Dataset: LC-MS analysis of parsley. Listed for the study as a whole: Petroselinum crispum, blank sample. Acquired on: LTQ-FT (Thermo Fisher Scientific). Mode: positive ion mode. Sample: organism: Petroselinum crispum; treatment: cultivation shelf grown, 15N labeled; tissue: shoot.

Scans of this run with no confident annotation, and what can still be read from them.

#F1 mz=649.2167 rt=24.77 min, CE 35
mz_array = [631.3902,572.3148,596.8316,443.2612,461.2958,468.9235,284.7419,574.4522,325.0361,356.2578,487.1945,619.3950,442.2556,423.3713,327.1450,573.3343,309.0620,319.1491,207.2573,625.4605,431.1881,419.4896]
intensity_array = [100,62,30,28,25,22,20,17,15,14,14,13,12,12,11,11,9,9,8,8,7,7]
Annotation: Tentative composition C24H41O20+. A better scan would help confirm this. Much of the strong signal is not assigned to this ion.

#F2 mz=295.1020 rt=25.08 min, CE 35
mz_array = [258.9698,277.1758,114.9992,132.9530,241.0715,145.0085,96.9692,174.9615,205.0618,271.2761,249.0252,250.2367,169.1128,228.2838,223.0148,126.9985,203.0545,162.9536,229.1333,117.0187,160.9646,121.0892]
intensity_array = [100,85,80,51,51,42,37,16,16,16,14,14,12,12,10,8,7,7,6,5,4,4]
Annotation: Mass differences fit 3 H2O to 241.0715. Low-mass fragments fit 117.0187 C4H5O4+. Formula: undetermined. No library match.

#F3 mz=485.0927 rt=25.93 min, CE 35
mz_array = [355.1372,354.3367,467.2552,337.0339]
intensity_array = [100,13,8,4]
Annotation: Candidate ion formulas, none certain: C21H25O9S2+ (score 0.74, explains 59%). If right, neutral C21H24O9S2, [M+H]+. Under C21H25O9S2+: main product ions: 355.1372 C17H23O8+, 337.0339 C19H13O2S2+. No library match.

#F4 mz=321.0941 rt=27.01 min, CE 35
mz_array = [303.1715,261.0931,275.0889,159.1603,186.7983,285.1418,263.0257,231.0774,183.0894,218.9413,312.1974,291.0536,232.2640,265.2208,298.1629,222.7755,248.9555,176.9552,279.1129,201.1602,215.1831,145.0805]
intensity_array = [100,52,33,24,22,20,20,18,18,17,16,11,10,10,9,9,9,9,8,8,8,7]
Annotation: Mass differences fit CH2O2 to 275.0889. Formula: undetermined. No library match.

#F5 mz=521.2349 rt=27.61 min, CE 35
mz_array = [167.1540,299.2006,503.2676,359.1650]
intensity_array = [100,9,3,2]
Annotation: Low-mass fragments fit 167.1540 C10H19N2+. Candidate ion formulas, none certain: C22H37N2O12+ (score 0.33, explains 61%). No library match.

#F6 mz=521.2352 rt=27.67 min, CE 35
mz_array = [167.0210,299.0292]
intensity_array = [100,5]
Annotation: Formula: undetermined. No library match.

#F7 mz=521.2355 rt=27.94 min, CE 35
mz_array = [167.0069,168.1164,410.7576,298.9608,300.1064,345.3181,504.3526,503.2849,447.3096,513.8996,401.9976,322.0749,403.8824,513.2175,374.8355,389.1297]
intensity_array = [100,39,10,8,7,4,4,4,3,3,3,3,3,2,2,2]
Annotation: Formula: undetermined. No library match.

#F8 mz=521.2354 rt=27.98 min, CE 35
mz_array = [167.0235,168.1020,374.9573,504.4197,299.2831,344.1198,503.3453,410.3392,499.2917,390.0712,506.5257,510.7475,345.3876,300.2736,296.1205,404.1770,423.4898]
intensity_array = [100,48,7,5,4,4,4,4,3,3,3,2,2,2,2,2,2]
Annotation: Candidate ion formulas, none certain: C22H37N2O12+ (score 0.11, explains 53%). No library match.

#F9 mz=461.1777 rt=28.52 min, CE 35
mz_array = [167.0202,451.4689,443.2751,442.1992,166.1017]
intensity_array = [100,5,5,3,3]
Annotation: Formula: undetermined. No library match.

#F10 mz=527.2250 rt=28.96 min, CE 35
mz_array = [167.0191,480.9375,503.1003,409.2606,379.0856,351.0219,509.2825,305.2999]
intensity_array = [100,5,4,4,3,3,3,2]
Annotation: Candidate ion formulas, none certain: C29H35O9+ (score 0.13, explains 46%). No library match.

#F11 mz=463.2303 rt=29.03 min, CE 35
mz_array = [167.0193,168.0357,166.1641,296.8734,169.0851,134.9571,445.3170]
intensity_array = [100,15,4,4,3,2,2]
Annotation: Formula: undetermined. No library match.

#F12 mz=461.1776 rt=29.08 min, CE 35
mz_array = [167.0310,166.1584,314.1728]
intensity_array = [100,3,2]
ann = ["C6H8NaO4+","",""]
Annotation: Tentative composition C22H30NaO9+. Estimated probability 0.54.

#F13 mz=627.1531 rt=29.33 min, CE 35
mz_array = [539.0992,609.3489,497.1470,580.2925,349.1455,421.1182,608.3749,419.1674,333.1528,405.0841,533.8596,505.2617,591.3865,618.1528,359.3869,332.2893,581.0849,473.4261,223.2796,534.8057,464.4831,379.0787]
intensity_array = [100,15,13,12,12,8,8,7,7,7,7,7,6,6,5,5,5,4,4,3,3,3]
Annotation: Candidate ion formulas, none certain: C31H31O12S+ (score 0.41, explains 46%). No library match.

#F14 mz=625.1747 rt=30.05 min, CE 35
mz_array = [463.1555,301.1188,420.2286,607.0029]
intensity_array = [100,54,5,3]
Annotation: Candidate ion formulas, none certain: C26H34NaO16+ (score 0.37, explains 83%). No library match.

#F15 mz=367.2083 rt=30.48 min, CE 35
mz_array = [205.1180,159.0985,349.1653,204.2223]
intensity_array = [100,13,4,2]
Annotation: Formula: undetermined. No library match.
